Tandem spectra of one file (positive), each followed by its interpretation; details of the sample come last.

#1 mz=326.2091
68.053; 42
70.067; 166
72.081; 81 [C4H10N+]
86.097; 222 [C5H12N+]
110.073; 45
116.074; 179
146.023; 42
172.043; 41
181.097; 63 [C9H13N2O2+ (C7H15NO2 lost)]
183.150; 50 [C10H19N2O+ (C6H9NO3 lost)]
185.090; 43 [C8H13N2O3+ (C8H15NO lost)]
185.161; 115
193.096; 61 [C10H13N2O2+ (C6H15NO2 lost)]
213.123; 1000 [C10H17N2O3+ (C6H11NO lost)]
214.121; 109
229.157; 96
239.097; 42
246.106; 44
252.155; 42
307.185; 41
311.102; 53
Annotation: Tentative composition C16H28N3O4+. Retention time: 113 s.
Candidates for C16H27N3O4 [M+H]+, with the chance of each: Ile-Pro-Pro, CCC(C)C(N)C(=O)N1CCCC1C(=O)N1CCCC1C(=O)O, p=32%; Leu-Pro-Pro, CC(C)CC(N)C(=O)N1CCCC1C(=O)N1CCCC1C(=O)O, p=18%; something else, p=50%

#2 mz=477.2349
69.035; 60 [C4H5O+]
70.066; 135 [C4H8N+]
102.059; 52
110.073; 57
150.059; 187 [C5H12NO2S+]
151.070; 102 [C4H11N2O4+]
152.066; 55
155.077; 60
157.094; 115
168.068; 172 [C5H14NO3S+]
171.110; 52
179.089; 79 [C11H15S+]
183.149; 75 [C10H19N2O+]
214.059; 204
216.048; 51
217.118; 105 [C9H17N2O4+]
229.154; 1000 [C11H21N2O3+]
230.155; 104
237.126; 75
243.125; 52
249.093; 78
263.069; 60 [C9H15N2O5S+]
285.143; 57
314.179; 58
379.123; 54
395.773; 58
430.158; 52
470.279; 58
Annotation: Tentative composition C20H37N4O7S+. This scan alone may not settle the call. Retention time: 113 s.

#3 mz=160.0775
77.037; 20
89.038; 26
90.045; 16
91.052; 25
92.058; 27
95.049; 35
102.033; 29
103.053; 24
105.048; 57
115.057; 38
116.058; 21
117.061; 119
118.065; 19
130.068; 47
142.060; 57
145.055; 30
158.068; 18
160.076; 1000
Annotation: Tentative composition C10H10NO+. This scan alone may not settle the call. Retention time: 116 s.

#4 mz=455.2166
70.065; 146 [C4H8N+]
74.064; 54
84.046; 58 [C4H6NO+]
102.053; 44
167.084; 160 [C13H11+]
169.131; 101 [C9H17N2O+]
180.123; 45 [C7H18NO4+]
183.141; 50
186.161; 48
195.077; 125 [C9H11N2O3+]
211.147; 104 [C16H19+]
213.091; 58 [C14H13O2+]
215.140; 1000 [C10H19N2O3+]
215.229; 68
216.146; 75
241.089; 64 [C8H17O8+]
245.113; 288 [C10H17N2O5+]
292.125; 55
310.136; 44
352.656; 53
380.161; 48
448.152; 51
Annotation: C20H31N4O8+; most likely C20H30N4O8 as [M+H]+. No structure assigned. Likely class: Polypeptides. This scan alone may not settle the call. Retention time: 117 s.
Candidates for C20H30N4O8 [M+H]+, with the chance of each: CC(C)C(NC(=O)C1CCCN1C(=O)C(CCC(=O)O)NC(=O)C1CCC(=O)N1)C(=O)O (in silico), p=18%; something else, p=82%

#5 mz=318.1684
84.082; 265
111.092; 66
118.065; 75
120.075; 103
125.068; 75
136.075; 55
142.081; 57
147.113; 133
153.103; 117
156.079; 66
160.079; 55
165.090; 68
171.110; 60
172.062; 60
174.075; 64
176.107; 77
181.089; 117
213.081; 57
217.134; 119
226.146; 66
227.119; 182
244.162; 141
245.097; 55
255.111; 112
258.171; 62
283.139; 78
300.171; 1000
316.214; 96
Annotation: Tentative composition C18H24NO4+. This scan alone may not settle the call. Much of the strong signal is not assigned to this ion. Retention time: 117 s.

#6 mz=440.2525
70.063; 71
116.068; 71
117.077; 94
120.082; 73 [C8H10N+]
147.110; 71
167.081; 179 [C8H11N2O2+]
169.131; 106
171.079; 185
180.097; 73 [C5H14N3O4+]
181.100; 71 [C14H13+]
184.108; 443 [C8H14N3O2+]
195.080; 100 [C14H11O+]
196.065; 268
211.146; 303
212.105; 1000
213.098; 343 [C8H13N4O3+]
227.115; 306 [C9H15N4O3+]
229.159; 572 [C16H21O+]
230.120; 85 [C14H16NO2+]
244.164; 129 [C11H22N3O3+ (C9H12N2O3 lost)]
264.136; 96
283.108; 81
308.161; 133 [C15H22N3O4+ (C5H12N2O2 lost)]
327.165; 360 [C14H23N4O5+ (C6H11NO lost)]
339.141; 73
343.195; 89 [C15H27N4O5+ (C5H7NO lost)]
399.217; 77
412.444; 79
Annotation: C20H34N5O6+; most likely C20H33N5O6 as [M+H]+. No structure assigned. This scan alone may not settle the call. Retention time: 118 s.
Candidates for C20H33N5O6 [M+H]+, with the chance of each: CCC(C)C(N)C(=O)N1CCCC1C(=O)NC(CC(N)=O)C(=O)N1CCCC1C(=O)O (in silico), p=5%; CC(C)CC(N)C(=O)N1CCCC1C(=O)NC(CC(N)=O)C(=O)N1CCCC1C(=O)O (in silico), p=5%; something else, p=90%

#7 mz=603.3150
136.077; 40 [C8H10NO+]
147.077; 74 [C5H11N2O3+]
169.137; 114
197.129; 175 [C10H17N2O2+]
198.128; 48 [C14H16N+]
227.104; 42
233.127; 51
244.130; 1000
245.134; 72
261.124; 43 [C14H17N2O3+]
407.193; 59
504.246; 43 [C24H34N5O7+ (C5H9NO lost)]
603.315; 63 [C29H43N6O8+ precursor]
Annotation: [M+H]+ of C29H42N6O8; probably CC(C)C(N)C(=O)N1CCCC1C(=O)NC(Cc1ccc(O)cc1)C(=O)N1CCCC1C(=O)NC(CCC(N)=O)C(=O)O or a near isomer. Retention time: 120 s.
Candidates for C29H42N6O8 [M+H]+, with the chance of each: CC(C)C(N)C(=O)N1CCCC1C(=O)NC(Cc1ccc(O)cc1)C(=O)N1CCCC1C(=O)NC(CCC(N)=O)C(=O)O, p=76%; something else, p=24%

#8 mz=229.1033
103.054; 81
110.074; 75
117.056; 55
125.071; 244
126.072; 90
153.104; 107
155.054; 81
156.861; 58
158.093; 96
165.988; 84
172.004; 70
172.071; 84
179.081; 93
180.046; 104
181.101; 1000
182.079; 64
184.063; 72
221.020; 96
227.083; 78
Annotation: Tentative composition C10H17N2O2S+. This scan alone may not settle the call. Retention time: 120 s.

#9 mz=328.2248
70.065; 446 [C4H8N+]
84.046; 68
86.098; 88 [C5H12N+]
115.092; 69
116.072; 121 [C5H10NO2+]
135.081; 66 [C9H11O+ (C7H19N3O3 lost)]
146.029; 81
155.125; 56
161.056; 58 [C5H9N2O4+ (C11H21N lost)]
173.050; 50
180.117; 49
181.098; 201 [C9H13N2O2+ (C7H17NO2 lost)]
183.148; 122 [C10H19N2O+ (C6H11NO3 lost)]
184.154; 106
184.998; 50
197.130; 82 [C10H17N2O2+ (C6H13NO2 lost)]
207.098; 79
208.113; 95
211.144; 53 [C11H19N2O2+ (C5H11NO2 lost)]
213.125; 187
215.141; 445
216.142; 111
217.122; 65 [C14H17O2+ (C2H13N3O2 lost)]
229.157; 1000 [C11H21N2O3+ (C5H9NO lost)]
230.157; 163
237.032; 75
276.178; 78
323.188; 82
Annotation: C16H30N3O4+; most likely C16H29N3O4 as [M+H]+. No structure assigned. Retention time: 124 s.
Candidates for C16H29N3O4 [M+H]+, with the chance of each: Diprotin B, CC(C)CC(NC(=O)C1CCCN1C(=O)C(N)C(C)C)C(=O)O, p=14%; CCC(C)C(NC(=O)C1CCCN1C(=O)C(N)C(C)C)C(=O)O, p=10%; something else, p=76%

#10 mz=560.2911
120.078; 78 [C3H10N3O2+]
140.068; 140
141.099; 159
169.100; 313 [C13H13+]
171.119; 61 [C13H15+]
187.076; 78 [C12H11O2+]
197.112; 61
199.175; 64
200.067; 74 [C7H10N3O4+]
203.105; 239
212.137; 66 [C5H18N5O4+]
213.129; 85 [C15H17O+]
217.118; 1000 [C9H17N2O4+]
219.119; 66 [C17H15+]
229.124; 140 [C15H17O2+]
231.099; 562
245.113; 451 [C10H17N2O5+]
246.116; 85
263.142; 133
304.170; 66 [C21H22NO+]
314.165; 78 [C9H24N5O7+]
316.174; 95
324.167; 70
328.115; 76 [C13H18N3O7+]
334.170; 64 [C12H24N5O6+]
360.198; 66
367.180; 70 [C13H27N4O8+ (C11H15NO2 lost)]
403.201; 102 [C13H31N4O10+ (C11H11N lost)]
Annotation: C24H42N5O10+; most likely C24H41N5O10 as [M+H]+. No structure assigned. Likely class: Polypeptides. This scan alone may not settle the call. Retention time: 126 s.
Candidates for C24H41N5O10 [M+H]+, with the chance of each: CCC(C)C(NC(=O)C(CCC(=O)O)NC(=O)C(N)C(C)O)C(=O)N1CCCC1C(=O)NC(C(=O)O)C(C)O (in silico), p=11%; CC(C)CC(NC(=O)C(CCC(=O)O)NC(=O)C(N)C(C)O)C(=O)N1CCCC1C(=O)NC(C(=O)O)C(C)O (in silico), p=7%; something else, p=82%

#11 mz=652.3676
198.129; 139
203.101; 71
207.107; 110
208.110; 168
214.156; 73 [C10H20N3O2+]
217.119; 497
218.125; 71 [C7H16N5O3+]
244.137; 199
296.163; 68
314.173; 1000
315.174; 88
321.185; 113
322.174; 177
323.174; 115
328.219; 77
339.202; 245
354.166; 71
382.146; 77
407.205; 71
419.232; 124
427.265; 73
436.248; 106
438.168; 86 [C17H24N7O7+]
533.293; 99
542.147; 79
553.381; 71
634.361; 333 [C30H48N7O8+ (H2O lost)]
635.361; 106
Annotation: C30H50N7O9+; most likely C30H49N7O9 as [M+H]+. No structure assigned. Retention time: 126 s.
Candidates for C30H49N7O9 [M+H]+, with the chance of each: CC(C)CC(NC(=O)C1CCCN1C(=O)C(N)CCC(N)=O)C(=O)N1CCCC1C(=O)N1CCCC1C(=O)NC(C(=O)O)C(C)O (in silico), p=13%; something else, p=87%

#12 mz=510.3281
70.066; 87 [C4H8N+]
110.069; 78
116.072; 68 [C5H10NO2+]
171.150; 219 [C9H19N2O+]
172.156; 67
197.125; 71 [C5H17N4O4+]
198.128; 57 [C14H16N+]
199.144; 317 [C10H19N2O2+]
200.146; 55
208.107; 181 [C10H14N3O2+]
213.125; 1000 [C10H17N2O3+]
214.127; 134
217.117; 503 [C9H17N2O4+]
218.123; 109
229.149; 55
263.135; 56 [C9H19N4O5+]
266.129; 80 [C16H16N3O+]
267.124; 54
314.172; 200 [C14H24N3O5+ (C11H20N2O lost)]
315.163; 89 [C13H23N4O5+ (C12H21NO lost)]
328.179; 64 [C16H26NO6+ (C9H18N4 lost)]
339.203; 53 [C16H27N4O4+ (C9H17NO2 lost)]
345.162; 53
346.155; 102
363.173; 112
379.198; 58 [C18H27N4O5+ (C7H17NO lost)]
473.226; 59
474.210; 130
Annotation: [M+H]+ of C25H43N5O6; a weak lead is CC(C)C(N)C(=O)NC(C(=O)NC(C(=O)N1CCCC1C(=O)N1CCCC1C(=O)O)C(C)C)C(C)C or something close to it. Likely class: Polypeptides. This scan alone may not settle the call. Retention time: 126 s.
Candidates for C25H43N5O6 [M+H]+, with the chance of each: CC(C)C(N)C(=O)NC(C(=O)NC(C(=O)N1CCCC1C(=O)N1CCCC1C(=O)O)C(C)C)C(C)C, p=66%; something else, p=34%

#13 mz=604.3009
136.076; 357 [C8H10NO+]
169.135; 850 [C9H17N2O+]
181.099; 111 [C14H13+]
197.128; 589 [C10H17N2O2+]
198.130; 105
201.128; 106 [C14H17O+]
211.143; 99 [C11H19N2O2+]
227.103; 552 [C10H15N2O4+]
228.108; 84
229.127; 159 [C9H17N4O3+]
233.131; 741
234.132; 103
244.133; 77 [C15H18NO2+]
245.119; 197 [C15H17O3+]
261.126; 1000
262.130; 135
314.182; 83
326.171; 918
327.173; 197
342.178; 195
360.192; 738
361.191; 99
441.231; 364
461.237; 210 [C23H33N4O6+ (C6H9NO3 lost)]
489.238; 549 [C24H33N4O7+ (C5H9NO2 lost)]
490.233; 108
507.244; 76 [C24H35N4O8+ (C5H7NO lost)]
604.295; 138 [C29H42N5O9+ precursor]
Annotation: [M+H]+ of C29H41N5O9; a weak lead is beta-casochemotide-1, CC(C)C(NC(=O)C1CCCN1C(=O)C(N)Cc1ccc(O)cc1)C(=O)NC(CCC(=O)O)C(=O)N1CCCC1C(=O)O or something close to it. This scan alone may not settle the call. Retention time: 130 s.
Candidates for C29H41N5O9 [M+H]+, with the chance of each: beta-casochemotide-1, CC(C)C(NC(=O)C1CCCN1C(=O)C(N)Cc1ccc(O)cc1)C(=O)NC(CCC(=O)O)C(=O)N1CCCC1C(=O)O, p=54%; something else, p=46%

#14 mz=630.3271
129.106; 62
147.078; 190
222.128; 45
227.102; 104
240.133; 215 [C11H18N3O3+]
243.136; 41
244.131; 1000
245.133; 165
326.167; 49
391.195; 67
415.215; 44
630.322; 139 [C30H44N7O8+ precursor]
Annotation: C30H44N7O8+; most likely C30H43N7O8 as [M+H]+. No structure assigned. This scan alone may not settle the call. Retention time: 131 s.
Candidates for C30H43N7O8 [M+H]+, with the chance of each: NCCCCC(NC(=O)C1CCC(=O)N1)C(=O)NC(Cc1ccccc1)C(=O)N1CCCC1C(=O)NC(CCC(N)=O)C(=O)O (in silico), p=16%; something else, p=84%

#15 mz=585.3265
70.064; 146 [C4H8N+]
86.098; 288 [C5H12N+]
115.085; 163
120.089; 200
166.127; 156
183.168; 146
195.072; 115 [C4H11N4O5+]
198.123; 166 [C9H16N3O2+]
211.143; 183 [C11H19N2O2+]
212.081; 112 [C12H10N3O+]
219.119; 115
226.117; 1000
229.110; 136
245.127; 129
321.147; 149
339.204; 322
344.184; 115
355.157; 207
357.181; 258 [C15H25N4O6+]
400.212; 112
440.253; 183
454.232; 207
455.212; 112 [C20H31N4O8+ (C6H14N2O lost)]
468.237; 264 [C22H34N3O8+ (C4H11N3O lost)]
469.254; 166
472.241; 501
473.240; 190
523.694; 115
Annotation: Tentative composition C26H45N6O9+. Retention time: 131 s.

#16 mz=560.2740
141.104; 393 [C7H13N2O+]
169.099; 330 [C13H13+]
170.104; 112
183.156; 41
197.165; 50 [C11H21N2O+]
217.137; 46
227.104; 43
245.116; 1000
246.123; 173 [C13H16N3O2+]
263.137; 64
264.177; 45
270.159; 58
298.147; 65
316.166; 155
360.194; 162
392.187; 73 [C24H26NO4+ (C3H12N4O4 lost)]
560.271; 88 [C27H38N5O8+ precursor]
Annotation: [M+H]+ of C27H37N5O8; a weak lead is CC(N)C(=O)N1CCCC1C(=O)NC(Cc1ccccc1)C(=O)N1CCCC1C(=O)NC(CCC(=O)O)C(=O)O or something close to it. This scan alone may not settle the call. Retention time: 133 s.
Candidates for C27H37N5O8 [M+H]+, with the chance of each: CC(N)C(=O)N1CCCC1C(=O)NC(Cc1ccccc1)C(=O)N1CCCC1C(=O)NC(CCC(=O)O)C(=O)O, p=68%; something else, p=32%

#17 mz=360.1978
70.065; 248 [C4H8N+]
86.099; 55
104.054; 193 [C4H10NS+]
120.082; 46
153.101; 42 [C8H13N2O+]
181.099; 86
183.149; 53 [C10H19N2O+ (C6H11NO3S lost)]
213.122; 46 [C10H17N2O3+ (C6H13NOS lost)]
217.133; 44 [C13H17N2O+ (C3H13NO3S lost)]
229.156; 1000 [C11H21N2O3+ (C5H9NOS lost)]
230.158; 103
Annotation: Tentative composition C16H30N3O4S+. This scan alone may not settle the call. Retention time: 136 s.
Candidates for C16H29N3O4S [M+H]+, with the chance of each: Met-Pro-Ile, CCC(C)C(NC(=O)C1CCCN1C(=O)C(N)CCSC)C(=O)O, p=18%; Met-Pro-Leu, CSCCC(N)C(=O)N1CCCC1C(=O)NC(CC(C)C)C(=O)O, p=4%; something else, p=78%

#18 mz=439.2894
86.098; 100 [C5H12N+]
98.062; 74 [C5H8NO+]
111.059; 66
126.050; 96
140.143; 181 [C9H18N+]
168.064; 72
183.150; 728 [C10H19N2O+]
184.099; 104
184.165; 79
196.111; 74 [C14H14N+]
211.145; 468 [C11H19N2O2+]
212.142; 72
213.124; 417 [C10H17N2O3+]
217.133; 77 [C13H17N2O+]
225.152; 74
229.157; 1000
230.161; 243
231.161; 79
241.122; 64 [C16H17O2+ (C6H22N4O3 lost)]
242.153; 68
244.161; 79
260.090; 66
291.074; 94
322.173; 66 [C16H24N3O4+ (C6H15NO lost)]
326.210; 523
327.219; 81
328.173; 87
338.118; 64
Annotation: C22H39N4O5+; most likely C22H38N4O5 as [M+H]+. No structure assigned. Likely class: Polypeptides. This scan alone may not settle the call. Retention time: 137 s.
Candidates for C22H38N4O5 [M+H]+, with the chance of each: CCC(C)C(N)C(=O)N1CCCC1C(=O)NC(CC(C)C)C(=O)N1CCCC1C(=O)O (in silico), p=6%; CC(C)CC(N)C(=O)N1CCCC1C(=O)NC(CC(C)C)C(=O)N1CCCC1C(=O)O (in silico), p=5%; CCC(C)C(NC(=O)C1CCCN1C(=O)C(N)CC(C)C)C(=O)N1CCCC1C(=O)O (in silico), p=3%; something else, p=86%

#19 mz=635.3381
70.066; 105 [C4H8N+]
86.098; 73 [C5H12N+]
99.068; 48
120.082; 51 [C8H10N+]
121.083; 54
195.110; 53 [C5H15N4O4+]
199.113; 96
209.096; 50 [C15H13O+]
211.143; 46
213.118; 54 [C5H17N4O5+]
217.117; 294
225.107; 47
230.154; 48 [C15H20NO+]
244.130; 147 [C10H18N3O4+]
261.161; 46
267.121; 58
277.088; 45
295.111; 77
296.159; 79
312.160; 50 [C19H22NO3+]
314.173; 1000
315.180; 64
315.877; 50
341.181; 236
343.178; 50
360.196; 86 [C12H30N3O9+]
391.231; 112
427.246; 56
Annotation: Tentative composition C30H47N6O9+. This scan alone may not settle the call. Retention time: 137 s.

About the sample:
Organism or sample type: Pseudomonas aeruginosa
Mass spectrometer: microTOF LC
Sample: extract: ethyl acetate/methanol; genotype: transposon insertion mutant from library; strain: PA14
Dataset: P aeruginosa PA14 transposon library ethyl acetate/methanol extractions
